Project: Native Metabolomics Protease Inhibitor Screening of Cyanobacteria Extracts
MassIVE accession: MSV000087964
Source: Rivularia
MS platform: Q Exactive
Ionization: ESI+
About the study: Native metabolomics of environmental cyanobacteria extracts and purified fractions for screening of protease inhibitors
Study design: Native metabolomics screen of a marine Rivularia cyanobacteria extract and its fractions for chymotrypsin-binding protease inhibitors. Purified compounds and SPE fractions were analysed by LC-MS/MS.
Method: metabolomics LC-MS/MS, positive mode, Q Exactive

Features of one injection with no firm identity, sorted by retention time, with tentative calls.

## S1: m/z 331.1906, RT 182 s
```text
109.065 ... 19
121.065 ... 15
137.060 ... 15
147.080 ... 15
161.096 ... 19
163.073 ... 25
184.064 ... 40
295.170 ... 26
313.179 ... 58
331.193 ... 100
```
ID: Losses from the precursor: H2O to 313.179, 2 H2O to 295.170. Fragments with one fitting formula: 121.065 C8H9O+, 109.065 C7H9O+.

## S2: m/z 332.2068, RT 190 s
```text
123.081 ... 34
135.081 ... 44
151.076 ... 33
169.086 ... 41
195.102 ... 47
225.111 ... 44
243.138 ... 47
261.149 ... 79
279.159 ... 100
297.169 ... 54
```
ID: Losses from the precursor: H2O + NH3 to 297.169. Tentative formulas, best first: C16H30NO6+ (score 0.66, explains 85%). If C16H30NO6+: peaks explained: 297.169 C16H25O5+, 279.159 C16H23O4+, 261.149 C16H21O3+, 243.138 C16H19O2+, 169.086 C9H13O3+, 151.076 C9H11O2+, 135.081 C9H11O+, 123.081 C8H11O+.

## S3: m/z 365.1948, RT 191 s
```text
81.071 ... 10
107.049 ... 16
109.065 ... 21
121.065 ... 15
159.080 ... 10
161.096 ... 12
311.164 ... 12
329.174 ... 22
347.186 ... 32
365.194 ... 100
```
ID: Losses from the precursor: 2 H2O to 329.174, 3 H2O to 311.164. Fragments with one fitting formula: 121.065 C8H9O+, 109.065 C7H9O+, 107.049 C7H7O+, 81.071 C6H9+.

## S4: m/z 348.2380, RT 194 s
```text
121.101 ... 12 <C9H13+>
123.081 ... 13 <C8H11O+>
133.101 ... 14 <C10H13+>
151.112 ... 100 <C10H15O+ (C7H19NO5 lost)>
165.127 ... 20 <C11H17O+ (C6H17NO5 lost)>
191.107 ... 14 <C12H15O2+ (C5H19NO4 lost)>
245.154 ... 16 <C16H21O2+ (CH13NO4 lost)>
263.164 ... 34 <C16H23O3+ (CH11NO3 lost)>
277.180 ... 12 <C17H25O3+ (H9NO3 lost)>
281.174 ... 18 <C16H25O4+ (CH9NO2 lost)>
```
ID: Tentative composition C17H34NO6+.

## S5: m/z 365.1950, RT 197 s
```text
109.065 ... 22 <C7H9O+>
121.065 ... 22 <C8H9O+>
149.060 ... 14 <C9H9O2+>
167.071 ... 13 <C9H11O3+ (C11H18O3 lost)>
280.163 ... 14
311.162 ... 13
329.175 ... 24 <C20H25O4+ (2 H2O lost)>
333.143 ... 23
347.186 ... 31 <C20H27O5+ (H2O lost)>
365.194 ... 100 <C20H29O6+ precursor>
```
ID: Tentative composition C20H29O6+.

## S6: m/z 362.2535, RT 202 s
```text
81.070 ... 17 <C6H9+>
107.086 ... 19 <C8H11+>
137.096 ... 100 <C9H13O+>
155.107 ... 25 <C9H15O2+>
173.117 ... 31 <C9H17O3+ (C9H19NO3 lost)>
195.138 ... 21 <C12H19O2+ (C6H17NO4 lost)>
211.133 ... 39
273.185 ... 37 <C18H25O2+ (H11NO4 lost)>
291.195 ... 92 <C18H27O3+ (H9NO3 lost)>
309.206 ... 87 <C18H29O4+ (2 H2O + NH3 lost)>
```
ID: [M+NH4]+ of C18H32O6; a weak lead is delta14-9-PhytoF, CCC(O)C=CC(O)C1CC(O)C(CCCCCCCC(=O)O)O1 or something close to it.
Possible structures for C18H32O6 [M+NH4]+ (probability): delta14-10-PhytoF, CCC(O)C=CC1OC(C(O)CCCCCCCC(=O)O)CC1O: 0.13; delta14-9-PhytoF, CCC(O)C=CC(O)C1CC(O)C(CCCCCCCC(=O)O)O1: 0.09; delta10-13-PhytoF, CCC1OC(C(O)C=CC(O)CCCCCCCC(=O)O)CC1O: 0.04; FA 18:2+4O, CCC(O)C1CC(O)C(C=CC(O)CCCCCCCC(=O)O)O1: 0.04; not listed: 0.70

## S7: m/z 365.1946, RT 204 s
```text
81.070 ... 7 <C6H9+>
107.049 ... 7 <C7H7O+>
109.065 ... 17 <C7H9O+>
121.065 ... 10 <C8H9O+>
147.080 ... 7 <C10H11O+>
167.070 ... 6 <C9H11O3+ (C11H18O3 lost)>
311.163 ... 11 <C20H23O3+ (3 H2O lost)>
329.174 ... 19 <C20H25O4+ (2 H2O lost)>
347.186 ... 26 <C20H27O5+ (H2O lost)>
365.194 ... 100 <C20H29O6+ precursor>
```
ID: Tentative composition C20H29O6+.

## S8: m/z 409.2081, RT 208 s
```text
114.092 ... 10 <C6H12NO+>
142.086 ... 23 <C7H12NO2+>
167.081 ... 31 <C8H11N2O2+>
197.130 ... 7
215.141 ... 5
224.103 ... 10 <C10H14N3O3+ (C9H15NO3 lost)>
243.134 ... 42 <C11H19N2O4+ (C8H10N2O2 lost)>
250.118 ... 5 <C12H16N3O3+ (C7H13NO3 lost)>
268.129 ... 100 <C12H18N3O4+ (C7H11NO2 lost)>
391.200 ... 36
```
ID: C19H29N4O6+; most likely C19H28N4O6 as [M+H]+. No structure assigned. Class: Carboxylic acids and derivatives.

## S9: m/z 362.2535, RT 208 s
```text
81.070 ... 14 <C6H9+>
97.065 ... 25 <C6H9O+>
137.096 ... 60 <C9H13O+>
155.106 ... 19 <C9H15O2+>
173.117 ... 23 <C9H17O3+ (C9H19NO3 lost)>
195.138 ... 18 <C12H19O2+ (C6H17NO4 lost)>
251.164 ... 25 <C15H23O3+ (C3H13NO3 lost)>
273.184 ... 37 <C18H25O2+ (H11NO4 lost)>
291.195 ... 100 <C18H27O3+ (H9NO3 lost)>
309.206 ... 89 <C18H29O4+ (2 H2O + NH3 lost)>
```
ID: [M+NH4]+ of C18H32O6; a weak lead is delta14-9-PhytoF, CCC(O)C=CC(O)C1CC(O)C(CCCCCCCC(=O)O)O1 or something close to it.
Possible structures for C18H32O6 [M+NH4]+ (probability): delta14-10-PhytoF, CCC(O)C=CC1OC(C(O)CCCCCCCC(=O)O)CC1O: 0.13; delta14-9-PhytoF, CCC(O)C=CC(O)C1CC(O)C(CCCCCCCC(=O)O)O1: 0.09; delta10-13-PhytoF, CCC1OC(C(O)C=CC(O)CCCCCCCC(=O)O)CC1O: 0.04; FA 18:2+4O, CCC(O)C1CC(O)C(C=CC(O)CCCCCCCC(=O)O)O1: 0.04; not listed: 0.70

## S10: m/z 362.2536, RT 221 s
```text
81.070 ... 22 <C6H9+>
93.070 ... 14 <C7H9+>
109.065 ... 14 <C7H9O+>
123.081 ... 16 <C8H11O+>
165.127 ... 20 <C11H17O+ (C7H19NO5 lost)>
179.143 ... 12 <C12H19O+ (C6H17NO5 lost)>
273.185 ... 38 <C18H25O2+ (H11NO4 lost)>
291.195 ... 100 <C18H27O3+ (H9NO3 lost)>
309.206 ... 83 <C18H29O4+ (2 H2O + NH3 lost)>
327.216 ... 23 <C18H31O5+ (H2O + NH3 lost)>
```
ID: [M+NH4]+ of C18H32O6; a weak lead is delta14-9-PhytoF, CCC(O)C=CC(O)C1CC(O)C(CCCCCCCC(=O)O)O1 or something close to it.
Possible structures for C18H32O6 [M+NH4]+ (probability): delta14-10-PhytoF, CCC(O)C=CC1OC(C(O)CCCCCCCC(=O)O)CC1O: 0.13; delta14-9-PhytoF, CCC(O)C=CC(O)C1CC(O)C(CCCCCCCC(=O)O)O1: 0.09; delta10-13-PhytoF, CCC1OC(C(O)C=CC(O)CCCCCCCC(=O)O)CC1O: 0.04; FA 18:2+4O, CCC(O)C1CC(O)C(C=CC(O)CCCCCCCC(=O)O)O1: 0.04; not listed: 0.70

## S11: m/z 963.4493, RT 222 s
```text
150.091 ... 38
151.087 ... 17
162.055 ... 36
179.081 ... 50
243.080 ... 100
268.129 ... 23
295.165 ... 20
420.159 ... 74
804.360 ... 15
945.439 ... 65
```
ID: Losses from the precursor: H2O to 945.439. Fragments with one fitting formula: 151.087 C8H11N2O+, 150.091 C9H12NO+.

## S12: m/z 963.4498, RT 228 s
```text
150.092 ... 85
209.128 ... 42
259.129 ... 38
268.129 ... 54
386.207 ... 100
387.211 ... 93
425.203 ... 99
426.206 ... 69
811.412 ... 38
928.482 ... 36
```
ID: Fragments with one fitting formula: 150.092 C9H12NO+.

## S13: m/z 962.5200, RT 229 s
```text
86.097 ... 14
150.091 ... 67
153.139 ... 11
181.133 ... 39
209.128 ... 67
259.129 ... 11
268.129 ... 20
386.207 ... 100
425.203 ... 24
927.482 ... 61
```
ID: Losses from the precursor: H2O + NH3 to 927.482. Fragments with one fitting formula: 153.139 C9H17N2+, 150.091 C9H12NO+, 86.097 C5H12N+.

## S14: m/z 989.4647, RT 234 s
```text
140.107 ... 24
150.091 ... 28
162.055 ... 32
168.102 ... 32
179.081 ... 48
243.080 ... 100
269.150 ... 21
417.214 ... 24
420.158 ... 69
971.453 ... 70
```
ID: Losses from the precursor: H2O to 971.453. Fragments with one fitting formula: 150.091 C9H12NO+, 140.107 C8H14NO+.

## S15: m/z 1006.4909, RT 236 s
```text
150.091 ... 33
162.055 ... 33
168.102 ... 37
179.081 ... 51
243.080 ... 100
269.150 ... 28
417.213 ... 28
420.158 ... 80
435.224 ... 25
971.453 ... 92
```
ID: Losses from the precursor: H2O + NH3 to 971.453. Fragments with one fitting formula: 150.091 C9H12NO+.
